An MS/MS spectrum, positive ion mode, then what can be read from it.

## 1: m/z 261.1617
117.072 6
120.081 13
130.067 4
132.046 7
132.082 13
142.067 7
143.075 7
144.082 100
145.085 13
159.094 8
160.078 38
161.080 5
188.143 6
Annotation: Ion formula probably C15H21N2O2+. Confidence 0.80. Retention time: 242 s.
Peak assignments: 120.081: C8H10N+; 130.067: C9H8N+; 132.046: C8H6NO+; 132.082: C9H10N+; 144.082: C10H10N+; 188.143: C13H18N+ (C2H3NO2 lost)
Structure candidates for C15H20N2O2 [M+H]+, most likely first: 2-[2-(1H-indol-3-yl)ethylamino]-3-methylbutanoic acid, CC(C)C(NCCc1c[nH]c2ccccc12)C(=O)O: 0.23; other: 0.77

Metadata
Source given for the study: environmental samples
Mass spectrometer: maXis
Preparation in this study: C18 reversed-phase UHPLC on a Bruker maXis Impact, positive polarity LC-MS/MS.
Material: bacterial isolate
Setting: cave
Project: Cave Bacteria Metabolic Profiling
Keywords: Cave Bacteria
Accession: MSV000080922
